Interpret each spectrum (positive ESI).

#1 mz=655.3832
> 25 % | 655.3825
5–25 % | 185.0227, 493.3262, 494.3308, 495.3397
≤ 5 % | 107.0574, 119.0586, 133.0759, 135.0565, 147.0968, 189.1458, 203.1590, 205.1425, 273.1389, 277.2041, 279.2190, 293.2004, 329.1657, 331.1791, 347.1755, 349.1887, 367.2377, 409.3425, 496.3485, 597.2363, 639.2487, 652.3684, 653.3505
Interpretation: Best ion formula, uncertain: C36H56NaO9+. This scan alone may not settle the call. It comes off at 259 s.

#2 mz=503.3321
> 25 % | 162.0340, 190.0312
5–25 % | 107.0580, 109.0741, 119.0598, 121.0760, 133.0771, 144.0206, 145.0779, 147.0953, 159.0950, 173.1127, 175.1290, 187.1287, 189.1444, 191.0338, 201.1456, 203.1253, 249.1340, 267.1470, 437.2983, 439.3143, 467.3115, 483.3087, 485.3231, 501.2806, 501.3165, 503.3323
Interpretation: Mass differences fit CH2O2 + H2O to 439.3143. Low-mass fragments fit 121.0760 C7H9N2+. It comes off at 259 s.

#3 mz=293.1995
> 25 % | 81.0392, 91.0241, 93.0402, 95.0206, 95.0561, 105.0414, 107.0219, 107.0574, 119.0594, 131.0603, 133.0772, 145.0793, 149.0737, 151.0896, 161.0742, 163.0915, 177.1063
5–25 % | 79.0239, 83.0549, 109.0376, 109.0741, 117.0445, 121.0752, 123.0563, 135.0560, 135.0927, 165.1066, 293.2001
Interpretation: Low-mass fragments fit 131.0603 C8H7N2+, 117.0445 C7H5N2+. It comes off at 260 s.

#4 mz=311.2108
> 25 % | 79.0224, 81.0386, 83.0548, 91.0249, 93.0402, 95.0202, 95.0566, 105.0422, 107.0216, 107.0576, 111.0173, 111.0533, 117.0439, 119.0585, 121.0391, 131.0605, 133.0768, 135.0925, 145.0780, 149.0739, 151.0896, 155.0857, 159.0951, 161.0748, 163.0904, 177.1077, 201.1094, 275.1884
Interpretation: Mass differences fit 2 H2O to 275.1884. Low-mass fragments fit 155.0857 C12H11+, 131.0605 C8H7N2+. It comes off at 265 s.

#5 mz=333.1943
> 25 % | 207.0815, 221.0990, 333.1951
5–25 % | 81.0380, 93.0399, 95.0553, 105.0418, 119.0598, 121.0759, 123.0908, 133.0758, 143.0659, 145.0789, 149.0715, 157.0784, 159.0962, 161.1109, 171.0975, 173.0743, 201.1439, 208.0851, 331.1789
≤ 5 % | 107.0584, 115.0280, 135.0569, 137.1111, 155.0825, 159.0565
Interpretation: Low-mass fragments fit 121.0759 C7H9N2+. It comes off at 267 s.

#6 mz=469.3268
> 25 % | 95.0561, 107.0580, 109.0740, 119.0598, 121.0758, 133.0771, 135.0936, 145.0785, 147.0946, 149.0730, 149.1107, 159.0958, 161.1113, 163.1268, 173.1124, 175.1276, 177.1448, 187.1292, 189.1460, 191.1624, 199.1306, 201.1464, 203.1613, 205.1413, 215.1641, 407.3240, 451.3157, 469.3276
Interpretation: Mass differences fit H2O to 451.3157. Low-mass fragments fit 121.0758 C7H9N2+. It comes off at 271 s.

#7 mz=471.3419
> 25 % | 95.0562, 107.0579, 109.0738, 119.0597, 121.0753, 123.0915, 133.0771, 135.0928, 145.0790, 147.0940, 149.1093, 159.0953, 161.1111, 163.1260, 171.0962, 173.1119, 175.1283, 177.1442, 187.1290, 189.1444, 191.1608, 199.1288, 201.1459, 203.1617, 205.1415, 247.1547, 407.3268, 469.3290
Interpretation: Low-mass fragments fit 123.0915 C7H11N2+. It comes off at 273 s.

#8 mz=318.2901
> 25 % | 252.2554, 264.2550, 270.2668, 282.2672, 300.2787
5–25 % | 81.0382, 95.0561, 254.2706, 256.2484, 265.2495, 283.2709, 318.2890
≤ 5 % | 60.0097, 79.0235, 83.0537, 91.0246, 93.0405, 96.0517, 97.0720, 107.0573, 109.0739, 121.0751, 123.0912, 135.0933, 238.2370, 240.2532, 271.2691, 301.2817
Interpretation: Mass differences fit H2O to 300.2787, 2 H2O to 282.2672. It comes off at 279 s.

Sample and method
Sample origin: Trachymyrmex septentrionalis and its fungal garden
Mass spectrometer: impact HD
Extract: dichloromethane:methanol 2:1
Chamber: bottom
Latitude and longitude as deposited: 34.92 N, 79.35 W
Material: fungus garden
Project: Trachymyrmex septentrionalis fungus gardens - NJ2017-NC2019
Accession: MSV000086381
